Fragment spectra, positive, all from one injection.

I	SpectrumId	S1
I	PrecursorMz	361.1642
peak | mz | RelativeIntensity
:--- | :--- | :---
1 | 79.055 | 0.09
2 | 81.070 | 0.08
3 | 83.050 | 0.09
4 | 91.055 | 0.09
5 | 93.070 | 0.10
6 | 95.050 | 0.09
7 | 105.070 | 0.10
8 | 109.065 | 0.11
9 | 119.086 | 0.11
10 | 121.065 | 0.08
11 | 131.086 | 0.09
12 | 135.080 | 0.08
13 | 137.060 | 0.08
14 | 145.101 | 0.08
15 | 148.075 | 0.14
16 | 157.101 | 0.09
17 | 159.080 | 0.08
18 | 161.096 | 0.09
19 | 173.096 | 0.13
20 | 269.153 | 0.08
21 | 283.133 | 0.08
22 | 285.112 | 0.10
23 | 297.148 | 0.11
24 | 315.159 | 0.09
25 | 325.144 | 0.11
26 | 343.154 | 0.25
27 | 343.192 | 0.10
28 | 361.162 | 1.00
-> Neutral losses: H2O to 343.154, 2 H2O to 325.144, CH2O2 to 315.159, CH2O2 + H2O to 297.148. By mass alone: 157.101 C12H13+, 137.060 C8H9O2+, 135.080 C9H11O+, 131.086 C10H11+, 121.065 C8H9O+, 119.086 C9H11+, 109.065 C7H9O+, 105.070 C8H9+, 95.050 C6H7O+, 93.070 C7H9+, 91.055 C7H7+, 83.050 C5H7O+, 81.070 C6H9+. RT 406 s.

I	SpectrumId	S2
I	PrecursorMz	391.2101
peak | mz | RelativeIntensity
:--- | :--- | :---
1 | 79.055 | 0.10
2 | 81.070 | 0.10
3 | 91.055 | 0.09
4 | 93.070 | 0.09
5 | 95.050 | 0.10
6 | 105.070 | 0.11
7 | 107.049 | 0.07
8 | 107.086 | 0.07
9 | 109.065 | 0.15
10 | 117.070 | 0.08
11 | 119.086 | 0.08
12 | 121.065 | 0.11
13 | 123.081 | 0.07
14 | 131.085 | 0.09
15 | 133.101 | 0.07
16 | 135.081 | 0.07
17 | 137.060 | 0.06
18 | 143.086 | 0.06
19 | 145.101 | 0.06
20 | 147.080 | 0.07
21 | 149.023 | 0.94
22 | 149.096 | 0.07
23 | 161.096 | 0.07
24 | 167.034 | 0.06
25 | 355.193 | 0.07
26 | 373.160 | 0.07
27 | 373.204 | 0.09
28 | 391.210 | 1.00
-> By mass alone: 149.096 C10H13O+, 143.086 C11H11+, 137.060 C8H9O2+, 135.081 C9H11O+, 131.085 C10H11+, 123.081 C8H11O+, 121.065 C8H9O+, 119.086 C9H11+, 117.070 C9H9+, 109.065 C7H9O+, 107.086 C8H11+, 107.049 C7H7O+, 105.070 C8H9+, 95.050 C6H7O+, 93.070 C7H9+, 91.055 C7H7+, 81.070 C6H9+, 79.055 C6H7+. Ranked ion formulas (unconfirmed): C22H31O6+ (95% of fragment height). RT 407 s.

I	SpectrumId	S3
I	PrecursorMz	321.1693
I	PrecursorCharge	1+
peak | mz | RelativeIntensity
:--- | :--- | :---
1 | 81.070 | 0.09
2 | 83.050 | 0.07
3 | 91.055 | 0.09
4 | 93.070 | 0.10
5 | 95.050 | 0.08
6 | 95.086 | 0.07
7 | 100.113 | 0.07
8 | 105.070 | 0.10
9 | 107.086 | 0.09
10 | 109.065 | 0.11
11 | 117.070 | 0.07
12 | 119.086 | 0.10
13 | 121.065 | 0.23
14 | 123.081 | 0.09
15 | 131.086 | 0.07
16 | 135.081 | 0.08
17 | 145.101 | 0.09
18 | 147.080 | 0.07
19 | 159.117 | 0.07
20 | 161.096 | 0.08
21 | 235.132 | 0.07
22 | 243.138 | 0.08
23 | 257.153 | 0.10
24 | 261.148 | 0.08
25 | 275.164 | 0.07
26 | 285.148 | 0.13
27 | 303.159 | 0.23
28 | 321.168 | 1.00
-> Neutral losses: H2O to 303.159, 2 H2O to 285.148, C2H4O2 to 261.148, CH2O2 + H2O to 257.153. By mass alone: 159.117 C12H15+, 135.081 C9H11O+, 131.086 C10H11+, 123.081 C8H11O+, 121.065 C8H9O+, 119.086 C9H11+, 117.070 C9H9+, 109.065 C7H9O+, 107.086 C8H11+, 105.070 C8H9+, 100.113 C6H14N+, 95.086 C7H11+, 95.050 C6H7O+, 93.070 C7H9+, 91.055 C7H7+, 83.050 C5H7O+, 81.070 C6H9+. RT 410 s.

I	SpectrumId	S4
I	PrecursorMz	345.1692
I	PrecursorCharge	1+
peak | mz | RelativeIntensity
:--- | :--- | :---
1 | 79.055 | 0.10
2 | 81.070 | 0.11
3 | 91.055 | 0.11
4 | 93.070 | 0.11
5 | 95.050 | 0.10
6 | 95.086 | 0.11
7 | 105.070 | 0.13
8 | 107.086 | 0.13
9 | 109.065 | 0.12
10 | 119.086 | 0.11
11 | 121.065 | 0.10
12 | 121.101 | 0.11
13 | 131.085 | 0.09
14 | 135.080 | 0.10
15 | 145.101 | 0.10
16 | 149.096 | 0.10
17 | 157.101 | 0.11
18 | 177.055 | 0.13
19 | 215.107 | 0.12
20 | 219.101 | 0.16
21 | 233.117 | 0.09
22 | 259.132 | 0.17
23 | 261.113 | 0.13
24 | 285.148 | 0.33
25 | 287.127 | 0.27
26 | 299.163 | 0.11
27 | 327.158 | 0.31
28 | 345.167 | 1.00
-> Neutral losses: H2O to 327.158, CH2O2 to 299.163, C2H4O2 to 285.148. By mass alone: 157.101 C12H13+, 149.096 C10H13O+, 135.080 C9H11O+, 131.085 C10H11+, 121.101 C9H13+, 121.065 C8H9O+, 119.086 C9H11+, 109.065 C7H9O+, 107.086 C8H11+, 105.070 C8H9+, 95.086 C7H11+, 95.050 C6H7O+, 93.070 C7H9+, 91.055 C7H7+, 81.070 C6H9+, 79.055 C6H7+. RT 410 s.

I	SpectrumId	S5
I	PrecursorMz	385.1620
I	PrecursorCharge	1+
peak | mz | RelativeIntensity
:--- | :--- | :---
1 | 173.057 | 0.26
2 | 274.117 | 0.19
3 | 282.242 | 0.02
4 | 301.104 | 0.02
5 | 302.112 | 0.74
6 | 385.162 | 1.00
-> Best ion formula, uncertain: C20H26NaO6+. RT 411 s.
Peak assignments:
- 385.162 = C20H26NaO6+ (precursor)
- 302.112 = C15H19NaO5+•
- 274.117 = C14H19NaO4+•
- 173.057 = C9H10NaO2+

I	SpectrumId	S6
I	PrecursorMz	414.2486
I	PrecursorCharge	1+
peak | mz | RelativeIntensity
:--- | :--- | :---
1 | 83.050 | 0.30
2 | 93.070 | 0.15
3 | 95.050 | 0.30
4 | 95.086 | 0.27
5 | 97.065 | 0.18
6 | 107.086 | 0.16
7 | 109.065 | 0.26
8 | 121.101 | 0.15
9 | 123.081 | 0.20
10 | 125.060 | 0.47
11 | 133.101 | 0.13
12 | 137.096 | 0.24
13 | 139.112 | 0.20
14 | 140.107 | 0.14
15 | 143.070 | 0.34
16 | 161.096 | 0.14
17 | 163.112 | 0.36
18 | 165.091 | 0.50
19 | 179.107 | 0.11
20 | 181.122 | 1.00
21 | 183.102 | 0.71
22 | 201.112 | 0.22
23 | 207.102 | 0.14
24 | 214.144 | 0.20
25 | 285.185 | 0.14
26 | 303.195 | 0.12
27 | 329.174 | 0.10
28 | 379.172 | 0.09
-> Likely formula C21H35NO7 ([M+H]+, ion C21H36NO7+). RT 412 s.
Peak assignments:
- 329.174 = C20H25O4+ loss of CH11NO3
- 303.195 = C19H27O3+ loss of C2H9NO4
- 285.185 = C19H25O2+ loss of C2H11NO5
- 214.144 = C11H20NO3+
- 207.102 = C12H15O3+
- 201.112 = C10H17O4+
- 183.102 = C10H15O3+
- 181.122 = C11H17O2+
- 179.107 = C11H15O2+
- 165.091 = C10H13O2+
- 163.112 = C11H15O+
- 161.096 = C11H13O+
- 143.070 = C7H11O3+
- 140.107 = C8H14NO+
- 139.112 = C9H15O+
- 137.096 = C9H13O+
- 125.060 = C7H9O2+
- 123.081 = C8H11O+
- 121.101 = C9H13+
- 109.065 = C7H9O+
- 107.086 = C8H11+
- 97.065 = C6H9O+
- 95.086 = C7H11+
- 95.050 = C6H7O+
- 93.070 = C7H9+
- 83.050 = C5H7O+

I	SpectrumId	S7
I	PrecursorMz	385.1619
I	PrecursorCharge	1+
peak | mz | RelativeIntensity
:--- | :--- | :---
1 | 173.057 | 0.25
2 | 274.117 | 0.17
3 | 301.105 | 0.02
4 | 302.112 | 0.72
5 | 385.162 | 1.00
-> Best ion formula, uncertain: C20H26NaO6+. RT 417 s.
Peak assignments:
- 385.162 = C20H26NaO6+ (precursor)
- 302.112 = C15H19NaO5+•
- 274.117 = C14H19NaO4+•
- 173.057 = C9H10NaO2+

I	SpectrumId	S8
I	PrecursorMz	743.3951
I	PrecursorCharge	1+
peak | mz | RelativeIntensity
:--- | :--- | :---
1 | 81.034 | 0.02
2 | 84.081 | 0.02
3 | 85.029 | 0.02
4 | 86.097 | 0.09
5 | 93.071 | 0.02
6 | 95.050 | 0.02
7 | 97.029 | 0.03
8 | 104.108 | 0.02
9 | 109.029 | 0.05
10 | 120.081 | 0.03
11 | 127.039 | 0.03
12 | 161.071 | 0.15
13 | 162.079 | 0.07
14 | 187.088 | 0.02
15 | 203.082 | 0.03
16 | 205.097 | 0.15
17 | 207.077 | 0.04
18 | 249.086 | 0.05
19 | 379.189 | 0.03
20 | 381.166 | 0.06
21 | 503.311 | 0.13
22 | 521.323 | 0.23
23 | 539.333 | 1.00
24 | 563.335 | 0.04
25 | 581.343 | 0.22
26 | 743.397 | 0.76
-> Neutral losses: C6H10O5 to 581.343. By mass alone: 109.029 C6H5O2+, 86.097 C5H12N+. Ranked ion formulas (unconfirmed): C36H59N2O14+ (88% of fragment height). RT 419 s.

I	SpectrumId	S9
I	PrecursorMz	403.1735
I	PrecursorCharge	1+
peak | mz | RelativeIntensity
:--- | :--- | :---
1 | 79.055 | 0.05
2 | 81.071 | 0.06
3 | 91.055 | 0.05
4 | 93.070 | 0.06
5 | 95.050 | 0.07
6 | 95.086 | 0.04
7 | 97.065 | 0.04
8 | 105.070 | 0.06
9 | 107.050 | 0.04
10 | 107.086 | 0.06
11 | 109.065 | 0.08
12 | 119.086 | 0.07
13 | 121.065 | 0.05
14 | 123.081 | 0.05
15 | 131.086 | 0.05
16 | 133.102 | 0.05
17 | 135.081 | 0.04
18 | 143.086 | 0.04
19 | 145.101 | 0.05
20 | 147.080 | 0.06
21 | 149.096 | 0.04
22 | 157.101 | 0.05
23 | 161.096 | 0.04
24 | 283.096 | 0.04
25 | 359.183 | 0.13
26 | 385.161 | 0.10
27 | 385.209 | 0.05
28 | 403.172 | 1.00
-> Likely formula C20H28O7 ([M+Na]+, ion C20H28NaO7+). RT 421 s.
Peak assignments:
- 403.172 = C20H28NaO7+ (precursor)
- 359.183 = C19H28NaO5+ loss of CO2
- 283.096 = C17H15O4+ loss of C3H13NaO3
- 161.096 = C11H13O+
- 157.101 = C12H13+
- 149.096 = C10H13O+
- 143.086 = C11H11+
- 135.081 = C9H11O+
- 131.086 = C10H11+
- 123.081 = C8H11O+
- 121.065 = C8H9O+
- 119.086 = C9H11+
- 109.065 = C7H9O+
- 107.086 = C8H11+
- 107.050 = C7H7O+
- 105.070 = C8H9+
- 97.065 = C6H9O+
- 95.086 = C7H11+
- 95.050 = C6H7O+
- 93.070 = C7H9+
- 91.055 = C7H7+
- 81.071 = C6H9+
- 79.055 = C6H7+

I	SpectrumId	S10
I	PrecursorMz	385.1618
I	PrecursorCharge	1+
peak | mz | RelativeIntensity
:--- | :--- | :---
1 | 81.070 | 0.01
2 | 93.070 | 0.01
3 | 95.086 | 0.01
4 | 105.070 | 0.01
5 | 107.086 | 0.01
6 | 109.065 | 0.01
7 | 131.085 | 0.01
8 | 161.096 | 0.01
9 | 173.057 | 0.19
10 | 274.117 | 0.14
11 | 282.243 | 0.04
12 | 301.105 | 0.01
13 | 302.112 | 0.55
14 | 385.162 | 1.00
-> Best ion formula, uncertain: C20H26NaO6+. RT 423 s.
Peak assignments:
- 385.162 = C20H26NaO6+ (precursor)
- 302.112 = C15H19NaO5+•
- 274.117 = C14H19NaO4+•
- 173.057 = C9H10NaO2+

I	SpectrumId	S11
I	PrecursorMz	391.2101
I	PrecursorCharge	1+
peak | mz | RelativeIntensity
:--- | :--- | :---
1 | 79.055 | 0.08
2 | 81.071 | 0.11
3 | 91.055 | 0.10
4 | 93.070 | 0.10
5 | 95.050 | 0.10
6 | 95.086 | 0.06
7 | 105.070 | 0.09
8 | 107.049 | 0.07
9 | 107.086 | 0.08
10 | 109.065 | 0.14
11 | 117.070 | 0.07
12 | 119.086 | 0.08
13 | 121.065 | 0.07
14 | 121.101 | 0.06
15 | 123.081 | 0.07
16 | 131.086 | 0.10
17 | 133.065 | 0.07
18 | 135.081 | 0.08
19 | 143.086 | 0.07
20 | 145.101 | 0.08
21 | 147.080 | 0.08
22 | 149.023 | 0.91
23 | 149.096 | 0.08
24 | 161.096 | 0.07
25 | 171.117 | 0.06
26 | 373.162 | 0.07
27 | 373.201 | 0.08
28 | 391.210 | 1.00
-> Likely formula C22H30O6 ([M+H]+, ion C22H31O6+). This scan alone may not settle the call. RT 426 s.
Peak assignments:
- 391.210 = C22H31O6+ (precursor)
- 373.201 = C22H29O5+ loss of H2O
- 171.117 = C13H15+
- 161.096 = C11H13O+
- 149.096 = C10H13O+
- 149.023 = C8H5O3+
- 143.086 = C11H11+
- 135.081 = C9H11O+
- 133.065 = C9H9O+
- 131.086 = C10H11+
- 123.081 = C8H11O+
- 121.101 = C9H13+
- 121.065 = C8H9O+
- 119.086 = C9H11+
- 117.070 = C9H9+
- 109.065 = C7H9O+
- 107.086 = C8H11+
- 107.049 = C7H7O+
- 105.070 = C8H9+
- 95.086 = C7H11+
- 95.050 = C6H7O+
- 93.070 = C7H9+
- 91.055 = C7H7+
- 81.071 = C6H9+
- 79.055 = C6H7+

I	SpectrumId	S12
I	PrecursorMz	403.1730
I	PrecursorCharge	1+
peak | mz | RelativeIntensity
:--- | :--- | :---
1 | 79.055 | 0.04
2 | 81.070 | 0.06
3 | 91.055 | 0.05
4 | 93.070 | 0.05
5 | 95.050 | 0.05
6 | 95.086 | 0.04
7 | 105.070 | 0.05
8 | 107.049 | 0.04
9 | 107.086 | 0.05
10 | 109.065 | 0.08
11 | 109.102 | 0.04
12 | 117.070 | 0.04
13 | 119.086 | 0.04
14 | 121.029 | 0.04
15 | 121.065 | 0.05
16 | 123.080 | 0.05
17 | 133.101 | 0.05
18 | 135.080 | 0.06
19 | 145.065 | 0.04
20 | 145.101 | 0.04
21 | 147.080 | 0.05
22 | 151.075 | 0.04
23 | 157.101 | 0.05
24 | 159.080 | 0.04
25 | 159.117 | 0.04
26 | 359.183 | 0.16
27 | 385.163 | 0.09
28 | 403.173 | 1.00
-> Likely formula C20H28O7 ([M+Na]+, ion C20H28NaO7+). RT 427 s.
Peak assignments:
- 403.173 = C20H28NaO7+ (precursor)
- 385.163 = C20H26NaO6+ loss of H2O
- 359.183 = C19H28NaO5+ loss of CO2
- 159.117 = C12H15+
- 159.080 = C11H11O+
- 157.101 = C12H13+
- 151.075 = C9H11O2+
- 145.065 = C10H9O+
- 135.080 = C9H11O+
- 123.080 = C8H11O+
- 121.065 = C8H9O+
- 121.029 = C7H5O2+
- 119.086 = C9H11+
- 117.070 = C9H9+
- 109.102 = C8H13+
- 109.065 = C7H9O+
- 107.086 = C8H11+
- 107.049 = C7H7O+
- 105.070 = C8H9+
- 95.086 = C7H11+
- 95.050 = C6H7O+
- 93.070 = C7H9+
- 91.055 = C7H7+
- 81.070 = C6H9+
- 79.055 = C6H7+

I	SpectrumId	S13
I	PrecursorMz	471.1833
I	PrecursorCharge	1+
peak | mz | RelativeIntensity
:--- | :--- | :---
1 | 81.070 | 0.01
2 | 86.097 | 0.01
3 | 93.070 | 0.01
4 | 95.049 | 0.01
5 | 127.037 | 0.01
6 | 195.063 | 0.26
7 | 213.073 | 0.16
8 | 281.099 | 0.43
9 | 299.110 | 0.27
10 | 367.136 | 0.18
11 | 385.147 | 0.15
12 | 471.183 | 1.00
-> Likely CC(O)CC(=O)OC(C)CC(=O)OC(C)CC(=O)OC(C)CC(=O)OC(C)CC(=O)O (C20H32O11, [M+Na]+). Likely class: Carboxylic acids and derivatives. RT 429 s.
Ranked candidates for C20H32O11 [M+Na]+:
- CC(O)CC(=O)OC(C)CC(=O)OC(C)CC(=O)OC(C)CC(=O)OC(C)CC(=O)O: 0.78
- something else: 0.22
Peak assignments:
- 471.183 = C20H32NaO11+ (precursor)
- 385.147 = C16H26NaO9+ loss of C4H6O2
- 367.136 = C16H24NaO8+ loss of C4H8O3
- 299.110 = C12H20NaO7+ loss of C8H12O4
- 281.099 = C12H18NaO6+ loss of C8H14O5
- 213.073 = C8H14NaO5+
- 195.063 = C8H12NaO4+

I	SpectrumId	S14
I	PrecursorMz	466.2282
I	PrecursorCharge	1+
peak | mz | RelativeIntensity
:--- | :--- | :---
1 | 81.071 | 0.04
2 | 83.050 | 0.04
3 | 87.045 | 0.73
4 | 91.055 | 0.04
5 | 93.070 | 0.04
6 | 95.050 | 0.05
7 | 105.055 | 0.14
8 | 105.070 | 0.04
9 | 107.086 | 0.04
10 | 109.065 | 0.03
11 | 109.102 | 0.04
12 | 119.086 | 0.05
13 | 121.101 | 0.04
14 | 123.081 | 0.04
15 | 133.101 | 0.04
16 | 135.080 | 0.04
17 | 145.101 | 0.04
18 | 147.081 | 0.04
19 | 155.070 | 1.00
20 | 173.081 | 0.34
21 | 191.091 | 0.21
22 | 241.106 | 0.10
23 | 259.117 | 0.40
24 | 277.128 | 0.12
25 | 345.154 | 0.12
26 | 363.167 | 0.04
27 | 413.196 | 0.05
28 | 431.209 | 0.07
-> Likely CC(O)CC(=O)OC(C)CC(=O)OC(C)CC(=O)OC(C)CC(=O)OC(C)CC(=O)O (C20H32O11, [M+NH4]+). Likely class: Carboxylic acids and derivatives. RT 434 s.
Ranked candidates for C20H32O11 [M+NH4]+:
- CC(O)CC(=O)OC(C)CC(=O)OC(C)CC(=O)OC(C)CC(=O)OC(C)CC(=O)O: 0.71
- something else: 0.29
Peak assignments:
- 345.154 = C16H25O8+ loss of C4H11NO3
- 277.128 = C12H21O7+ loss of C8H15NO4
- 259.117 = C12H19O6+
- 191.091 = C8H15O5+
- 173.081 = C8H13O4+
- 155.070 = C8H11O3+
- 135.080 = C9H11O+
- 119.086 = C9H11+
- 105.070 = C8H9+
- 105.055 = C4H9O3+
- 95.050 = C6H7O+
- 93.070 = C7H9+
- 87.045 = C4H7O2+
- 81.071 = C6H9+

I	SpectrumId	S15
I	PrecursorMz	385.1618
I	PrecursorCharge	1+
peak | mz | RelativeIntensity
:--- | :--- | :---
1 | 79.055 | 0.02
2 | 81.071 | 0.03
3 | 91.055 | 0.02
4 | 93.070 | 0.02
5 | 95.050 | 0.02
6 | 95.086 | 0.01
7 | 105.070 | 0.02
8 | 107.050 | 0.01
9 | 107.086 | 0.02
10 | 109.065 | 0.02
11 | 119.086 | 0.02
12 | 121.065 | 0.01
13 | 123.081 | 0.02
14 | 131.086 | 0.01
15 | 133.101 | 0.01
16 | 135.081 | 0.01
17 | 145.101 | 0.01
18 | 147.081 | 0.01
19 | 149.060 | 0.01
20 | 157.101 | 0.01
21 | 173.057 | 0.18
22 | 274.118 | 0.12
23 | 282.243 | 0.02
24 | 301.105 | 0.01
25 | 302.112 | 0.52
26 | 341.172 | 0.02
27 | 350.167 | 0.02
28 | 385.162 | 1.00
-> Best ion formula, uncertain: C20H26NaO6+. RT 435 s.
Peak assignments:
- 385.162 = C20H26NaO6+ (precursor)
- 302.112 = C15H19NaO5+•
- 274.118 = C14H19NaO4+•
- 173.057 = C9H10NaO2+
- 109.065 = C7H9O+
- 95.050 = C6H7O+
- 81.071 = C6H9+

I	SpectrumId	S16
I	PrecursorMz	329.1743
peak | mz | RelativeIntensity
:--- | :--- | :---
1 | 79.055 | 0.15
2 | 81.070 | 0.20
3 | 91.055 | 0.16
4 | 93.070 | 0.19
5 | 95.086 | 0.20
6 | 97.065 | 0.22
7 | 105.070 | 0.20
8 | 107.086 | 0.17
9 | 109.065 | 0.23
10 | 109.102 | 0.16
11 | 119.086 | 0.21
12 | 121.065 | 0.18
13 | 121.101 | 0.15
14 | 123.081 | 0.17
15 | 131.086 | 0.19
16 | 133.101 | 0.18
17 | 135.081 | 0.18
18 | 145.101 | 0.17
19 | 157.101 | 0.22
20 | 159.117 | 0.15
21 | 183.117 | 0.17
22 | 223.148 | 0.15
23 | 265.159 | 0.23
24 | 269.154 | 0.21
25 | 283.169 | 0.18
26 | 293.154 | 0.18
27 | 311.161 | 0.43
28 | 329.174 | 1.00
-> Ion formula C20H25O4+; adduct and structure open. RT 438 s.
Ranked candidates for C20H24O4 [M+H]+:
- Crocetin, CC(C=CC=C(C)C(=O)O)=CC=CC=C(C)C=CC=C(C)C(=O)O: 0.21
- something else: 0.79
Peak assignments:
- 329.174 = C20H25O4+ (precursor)
- 293.154 = C20H21O2+ loss of 2 H2O
- 283.169 = C19H23O2+ loss of CH2O2
- 269.154 = C18H21O2+ loss of C2H4O2
- 265.159 = C19H21O+ loss of CH2O2 + H2O
- 223.148 = C17H19+ loss of C3H6O4
- 183.117 = C14H15+ loss of C6H10O4
- 159.117 = C12H15+ loss of C8H10O4
- 157.101 = C12H13+ loss of C8H12O4
- 135.081 = C9H11O+ loss of C11H14O3
- 131.086 = C10H11+ loss of C10H14O4
- 123.081 = C8H11O+
- 121.101 = C9H13+
- 121.065 = C8H9O+
- 119.086 = C9H11+
- 109.102 = C8H13+
- 109.065 = C7H9O+
- 107.086 = C8H11+
- 105.070 = C8H9+
- 97.065 = C6H9O+
- 95.086 = C7H11+
- 93.070 = C7H9+
- 91.055 = C7H7+
- 81.070 = C6H9+
- 79.055 = C6H7+

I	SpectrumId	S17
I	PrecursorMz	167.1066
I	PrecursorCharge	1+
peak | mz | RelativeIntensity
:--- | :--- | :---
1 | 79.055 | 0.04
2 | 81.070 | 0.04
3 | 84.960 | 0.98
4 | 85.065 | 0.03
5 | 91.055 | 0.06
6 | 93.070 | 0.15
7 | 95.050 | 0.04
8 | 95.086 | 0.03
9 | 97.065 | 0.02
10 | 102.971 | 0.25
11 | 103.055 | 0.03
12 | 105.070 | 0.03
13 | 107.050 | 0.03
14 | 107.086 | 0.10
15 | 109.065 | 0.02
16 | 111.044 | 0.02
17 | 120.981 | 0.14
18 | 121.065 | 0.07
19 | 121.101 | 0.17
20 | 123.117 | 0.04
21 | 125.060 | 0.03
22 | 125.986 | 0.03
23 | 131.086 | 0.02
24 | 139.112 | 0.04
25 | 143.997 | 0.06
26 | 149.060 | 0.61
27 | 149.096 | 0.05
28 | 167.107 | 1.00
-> Likely formula C10H14O2 ([M+H]+, ion C10H15O2+). Much of the strong signal is not assigned to this ion. RT 439 s.

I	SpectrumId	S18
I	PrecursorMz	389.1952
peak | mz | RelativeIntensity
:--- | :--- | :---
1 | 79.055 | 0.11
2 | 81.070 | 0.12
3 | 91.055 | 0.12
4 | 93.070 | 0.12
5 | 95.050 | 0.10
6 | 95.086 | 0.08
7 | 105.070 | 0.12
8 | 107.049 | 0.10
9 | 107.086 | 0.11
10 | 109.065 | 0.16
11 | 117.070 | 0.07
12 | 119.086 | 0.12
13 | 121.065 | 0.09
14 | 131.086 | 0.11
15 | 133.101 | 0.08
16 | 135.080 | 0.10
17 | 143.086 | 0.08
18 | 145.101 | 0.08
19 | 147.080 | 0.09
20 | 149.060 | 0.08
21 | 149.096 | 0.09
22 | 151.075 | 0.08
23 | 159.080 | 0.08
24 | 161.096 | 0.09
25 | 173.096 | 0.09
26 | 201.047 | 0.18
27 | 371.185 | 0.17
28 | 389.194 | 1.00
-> Likely formula C22H28O6 ([M+H]+, ion C22H29O6+). RT 444 s.
Peak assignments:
- 389.194 = C22H29O6+ (precursor)
- 371.185 = C22H27O5+ loss of H2O
- 173.096 = C12H13O+
- 161.096 = C11H13O+
- 159.080 = C11H11O+
- 151.075 = C9H11O2+
- 149.096 = C10H13O+
- 149.060 = C9H9O2+
- 143.086 = C11H11+
- 135.080 = C9H11O+
- 131.086 = C10H11+
- 121.065 = C8H9O+
- 119.086 = C9H11+
- 117.070 = C9H9+
- 109.065 = C7H9O+
- 107.086 = C8H11+
- 107.049 = C7H7O+
- 105.070 = C8H9+
- 95.086 = C7H11+
- 95.050 = C6H7O+
- 93.070 = C7H9+
- 91.055 = C7H7+
- 81.070 = C6H9+
- 79.055 = C6H7+

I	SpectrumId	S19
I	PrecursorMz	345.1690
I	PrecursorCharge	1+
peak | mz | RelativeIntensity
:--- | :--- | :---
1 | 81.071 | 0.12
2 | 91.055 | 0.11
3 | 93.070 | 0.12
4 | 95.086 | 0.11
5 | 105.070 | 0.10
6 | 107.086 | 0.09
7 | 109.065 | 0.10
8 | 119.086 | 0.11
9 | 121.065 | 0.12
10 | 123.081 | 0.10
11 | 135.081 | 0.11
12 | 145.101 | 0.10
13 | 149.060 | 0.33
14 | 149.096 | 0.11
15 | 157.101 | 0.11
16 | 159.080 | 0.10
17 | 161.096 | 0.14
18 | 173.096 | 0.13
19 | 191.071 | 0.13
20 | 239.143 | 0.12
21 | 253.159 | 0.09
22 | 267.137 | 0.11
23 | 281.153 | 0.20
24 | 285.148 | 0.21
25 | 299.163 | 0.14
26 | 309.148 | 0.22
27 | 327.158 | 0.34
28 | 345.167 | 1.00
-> Neutral losses: H2O to 327.158, 2 H2O to 309.148, C2H4O2 to 285.148, CH2O2 + H2O to 281.153. By mass alone: 157.101 C12H13+, 149.096 C10H13O+, 135.081 C9H11O+, 123.081 C8H11O+, 121.065 C8H9O+, 119.086 C9H11+, 109.065 C7H9O+, 107.086 C8H11+, 105.070 C8H9+, 95.086 C7H11+, 93.070 C7H9+, 91.055 C7H7+, 81.071 C6H9+. RT 461 s.

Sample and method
Source given for the study: environmental samples
MS platform: Q Exactive
Method: IODA acquisition, positive mode
Material: seawater dissolved organic matter
Dataset: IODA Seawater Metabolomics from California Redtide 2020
